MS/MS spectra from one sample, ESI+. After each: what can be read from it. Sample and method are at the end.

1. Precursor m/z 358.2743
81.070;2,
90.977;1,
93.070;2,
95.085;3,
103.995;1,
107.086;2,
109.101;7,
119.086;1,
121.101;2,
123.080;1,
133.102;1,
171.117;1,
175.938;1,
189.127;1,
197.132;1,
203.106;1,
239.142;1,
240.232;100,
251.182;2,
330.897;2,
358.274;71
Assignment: Ion formula probably C23H36NO2+. RT = 492 s.
Assigned peaks: 109.101: C8H13+; 240.232: C15H30NO+; 358.274: C23H36NO2+ precursor

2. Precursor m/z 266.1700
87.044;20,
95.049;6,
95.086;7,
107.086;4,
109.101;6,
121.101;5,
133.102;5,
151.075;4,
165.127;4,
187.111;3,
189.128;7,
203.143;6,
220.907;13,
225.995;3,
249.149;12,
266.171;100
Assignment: By mass alone: 133.102 C10H13+, 121.101 C9H13+, 109.101 C8H13+, 107.086 C8H11+, 95.086 C7H11+, 87.044 C4H7O2+. RT = 492 s

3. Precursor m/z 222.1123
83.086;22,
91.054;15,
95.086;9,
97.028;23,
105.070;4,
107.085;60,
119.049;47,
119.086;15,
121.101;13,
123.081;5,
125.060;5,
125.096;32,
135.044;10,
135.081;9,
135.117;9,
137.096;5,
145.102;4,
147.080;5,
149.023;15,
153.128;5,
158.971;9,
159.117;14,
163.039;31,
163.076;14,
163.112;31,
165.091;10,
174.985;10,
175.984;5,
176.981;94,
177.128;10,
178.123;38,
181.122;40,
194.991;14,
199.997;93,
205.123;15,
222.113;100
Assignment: Ion formula probably C12H16NO3+. RT = 493 s.
Assigned peaks: 83.086: C6H11+; 91.054: C7H7+; 95.086: C7H11+; 97.028: C5H5O2+; 107.085: C8H11+; 119.049: C8H7O+; 119.086: C9H11+; 121.101: C9H13+; 123.081: C8H11O+; 125.060: C7H9O2+; 125.096: C8H13O+; 135.044: C8H7O2+; 135.081: C9H11O+; 135.117: C10H15+; 137.096: C9H13O+; 145.102: C11H13+; 147.080: C10H11O+; 149.023: C8H5O3+; 163.039: C9H7O3+; 163.076: C10H11O2+; 163.112: C11H15O+; 165.091: C10H13O2+; 178.123: C11H16NO+; 222.113: C12H16NO3+ precursor

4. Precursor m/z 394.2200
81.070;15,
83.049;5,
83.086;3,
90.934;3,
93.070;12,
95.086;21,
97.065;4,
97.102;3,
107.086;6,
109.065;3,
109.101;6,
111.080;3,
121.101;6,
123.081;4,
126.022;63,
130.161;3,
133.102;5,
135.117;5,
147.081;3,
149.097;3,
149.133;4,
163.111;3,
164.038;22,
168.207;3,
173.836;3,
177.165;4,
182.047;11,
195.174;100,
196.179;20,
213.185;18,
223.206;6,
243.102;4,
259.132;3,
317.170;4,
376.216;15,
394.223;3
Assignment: By mass alone: 121.101 C9H13+, 109.101 C8H13+, 107.086 C8H11+, 95.086 C7H11+, 93.070 C7H9+, 81.070 C6H9+. RT = 494 s

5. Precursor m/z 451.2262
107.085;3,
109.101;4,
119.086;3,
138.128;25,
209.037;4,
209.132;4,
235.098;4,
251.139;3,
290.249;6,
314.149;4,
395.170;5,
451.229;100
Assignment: Ion formula probably C22H36NaO8+. Another ion of the same compound would help confirm this. RT = 495 s

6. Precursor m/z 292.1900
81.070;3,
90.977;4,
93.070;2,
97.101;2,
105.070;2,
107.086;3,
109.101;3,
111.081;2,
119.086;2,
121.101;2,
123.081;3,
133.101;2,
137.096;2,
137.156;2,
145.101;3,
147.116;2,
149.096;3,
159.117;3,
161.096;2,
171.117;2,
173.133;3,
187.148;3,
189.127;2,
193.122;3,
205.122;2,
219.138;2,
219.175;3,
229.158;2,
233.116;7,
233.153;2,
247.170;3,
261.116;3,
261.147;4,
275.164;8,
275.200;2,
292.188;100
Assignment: Mass differences fit NH3 to 275.164, CH5N to 261.147, CH3NO to 247.170, C3H9N to 233.116. By mass alone: 173.133 C13H17+, 171.117 C13H15+, 159.117 C12H15+, 145.101 C11H13+, 133.101 C10H13+, 121.101 C9H13+, 119.086 C9H11+, 111.081 C7H11O+, 109.101 C8H13+, 107.086 C8H11+, 105.070 C8H9+, 97.101 C7H13+, 93.070 C7H9+, 81.070 C6H9+. RT = 495 s

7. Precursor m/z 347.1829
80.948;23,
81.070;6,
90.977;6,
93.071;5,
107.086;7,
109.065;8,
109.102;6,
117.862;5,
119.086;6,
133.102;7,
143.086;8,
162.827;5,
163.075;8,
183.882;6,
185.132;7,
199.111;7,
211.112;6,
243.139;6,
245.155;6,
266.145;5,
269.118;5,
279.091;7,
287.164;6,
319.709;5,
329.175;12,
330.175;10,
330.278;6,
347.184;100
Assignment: The ion is C20H27O5+. This scan alone may not settle the call. RT = 495 s.
Assigned peaks: 81.070: C6H9+; 93.071: C7H9+; 107.086: C8H11+; 109.065: C7H9O+; 109.102: C8H13+; 119.086: C9H11+; 133.102: C10H13+; 143.086: C11H11+; 163.075: C10H11O2+; 185.132: C14H17+; 199.111: C14H15O+; 211.112: C15H15O+; 243.139: C16H19O2+; 245.155: C16H21O2+; 269.118: C17H17O3+; 287.164: C18H23O3+; 329.175: C20H25O4+; 347.184: C20H27O5+ precursor

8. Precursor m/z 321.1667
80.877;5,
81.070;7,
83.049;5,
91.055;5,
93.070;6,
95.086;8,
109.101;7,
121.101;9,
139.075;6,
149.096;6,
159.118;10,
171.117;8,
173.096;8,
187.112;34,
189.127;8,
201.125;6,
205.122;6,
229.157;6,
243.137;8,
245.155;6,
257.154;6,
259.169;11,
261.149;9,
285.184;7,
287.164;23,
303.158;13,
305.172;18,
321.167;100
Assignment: Ion formula probably C16H26NaO5+. RT = 496 s.
Assigned peaks: 81.070: C6H9+; 83.049: C5H7O+; 91.055: C7H7+; 93.070: C7H9+; 95.086: C7H11+; 109.101: C8H13+; 121.101: C9H13+; 139.075: C8H11O2+; 149.096: C10H13O+; 159.118: C12H15+; 171.117: C13H15+; 173.096: C12H13O+; 187.112: C13H15O+; 189.127: C13H17O+; 201.125: C12H18NaO+; 205.122: C13H17O2+; 245.155: C16H21O2+; 259.169: C15H24NaO2+; 261.149: C16H21O3+; 303.158: C16H24NaO4+; 321.167: C16H26NaO5+ precursor

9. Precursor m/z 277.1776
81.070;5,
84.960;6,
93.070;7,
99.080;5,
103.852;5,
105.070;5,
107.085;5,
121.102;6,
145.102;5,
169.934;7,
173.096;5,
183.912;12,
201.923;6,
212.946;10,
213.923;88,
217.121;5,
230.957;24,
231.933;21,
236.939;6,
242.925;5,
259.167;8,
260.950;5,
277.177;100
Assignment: The ion is C15H26NaO3+. Another ion of the same compound would help confirm this. RT = 496 s

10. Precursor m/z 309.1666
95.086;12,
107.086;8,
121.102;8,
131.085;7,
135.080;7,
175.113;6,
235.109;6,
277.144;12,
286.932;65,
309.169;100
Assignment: Ion formula probably C15H26NaO5+. Another ion of the same compound would help confirm this. RT = 496 s

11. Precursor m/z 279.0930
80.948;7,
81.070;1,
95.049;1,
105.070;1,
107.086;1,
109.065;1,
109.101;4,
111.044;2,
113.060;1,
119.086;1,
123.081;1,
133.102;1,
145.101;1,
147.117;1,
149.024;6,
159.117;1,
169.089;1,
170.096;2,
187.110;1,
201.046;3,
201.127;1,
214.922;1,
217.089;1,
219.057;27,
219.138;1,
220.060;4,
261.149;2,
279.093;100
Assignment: Ion formula probably C18H16OP+. RT = 499 s

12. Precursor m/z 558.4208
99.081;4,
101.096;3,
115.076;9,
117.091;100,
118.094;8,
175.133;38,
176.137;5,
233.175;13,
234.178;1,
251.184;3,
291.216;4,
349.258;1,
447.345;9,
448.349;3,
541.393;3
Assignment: [M+NH4]+ of C27H56O10; best candidate, uncertain: PPG (9), CC(O)COC(C)COC(C)COC(C)COC(C)COC(C)COC(C)COC(C)COC(C)CO. Class: Organooxygen compounds. RT = 500 s.
Ranked candidates for C27H56O10 [M+NH4]+: PPG (9), CC(O)COC(C)COC(C)COC(C)COC(C)COC(C)COC(C)COC(C)COC(C)CO, p=0.67; not listed, p=0.33
Assigned peaks: 99.081: C6H11O+; 115.076: C6H11O2+; 117.091: C6H13O2+; 175.133: C9H19O3+; 233.175: C12H25O4+

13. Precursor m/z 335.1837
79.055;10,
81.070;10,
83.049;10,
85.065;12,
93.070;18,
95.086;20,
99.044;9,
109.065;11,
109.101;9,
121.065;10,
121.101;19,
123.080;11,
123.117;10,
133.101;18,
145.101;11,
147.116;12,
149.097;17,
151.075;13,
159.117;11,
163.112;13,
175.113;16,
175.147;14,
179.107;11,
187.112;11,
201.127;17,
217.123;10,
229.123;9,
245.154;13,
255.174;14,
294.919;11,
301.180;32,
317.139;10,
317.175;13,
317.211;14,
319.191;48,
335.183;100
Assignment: Ion formula probably C19H27O5+. RT = 500 s.
Assigned peaks: 79.055: C6H7+; 81.070: C6H9+; 83.049: C5H7O+; 85.065: C5H9O+; 93.070: C7H9+; 95.086: C7H11+; 99.044: C5H7O2+; 109.065: C7H9O+; 109.101: C8H13+; 121.065: C8H9O+; 121.101: C9H13+; 123.080: C8H11O+; 123.117: C9H15+; 133.101: C10H13+; 145.101: C11H13+; 147.116: C11H15+; 149.097: C10H13O+; 151.075: C9H11O2+; 159.117: C12H15+; 163.112: C11H15O+; 175.113: C12H15O+; 175.147: C13H19+; 179.107: C11H15O2+; 187.112: C13H15O+; 201.127: C14H17O+; 217.123: C14H17O2+; 229.123: C15H17O2+; 245.154: C16H21O2+; 255.174: C18H23O+; 317.175: C19H25O4+; 335.183: C19H27O5+ precursor

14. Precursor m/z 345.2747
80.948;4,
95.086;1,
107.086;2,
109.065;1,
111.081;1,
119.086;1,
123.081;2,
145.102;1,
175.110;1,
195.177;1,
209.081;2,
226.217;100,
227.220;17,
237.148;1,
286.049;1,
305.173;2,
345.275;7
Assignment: [M+H]+ of C18H36N2O4; a weak lead is CCCCCCCCCCCC(=O)NCCN(CCO)CC(=O)O or something close to it. Class: Carboxylic acids and derivatives. RT = 501 s.
Ranked candidates for C18H36N2O4 [M+H]+: CCCCCCCCCCCC(=O)NCCN(CCO)CC(=O)O, p=0.65; not listed, p=0.35
Assigned peaks: 226.217: C14H28NO+; 345.275: C18H37N2O4+ precursor

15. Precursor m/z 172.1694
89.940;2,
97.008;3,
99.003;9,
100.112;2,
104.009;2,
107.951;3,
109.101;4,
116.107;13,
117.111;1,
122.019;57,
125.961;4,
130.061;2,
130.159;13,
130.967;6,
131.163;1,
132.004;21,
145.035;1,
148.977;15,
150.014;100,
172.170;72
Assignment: Ion formula probably C10H22NO+. Much of the strong signal is not assigned to this ion. RT = 502 s

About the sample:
Source given for the study: environmental samples
MS platform: Q Exactive
Preparation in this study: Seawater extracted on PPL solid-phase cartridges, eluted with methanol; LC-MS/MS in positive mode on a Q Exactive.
This injection: extract: PPL solid-phase extraction; method: positive mode; material: seawater dissolved organic matter
Dataset: Marine DOM Hawaii K-Bay Survey
Repository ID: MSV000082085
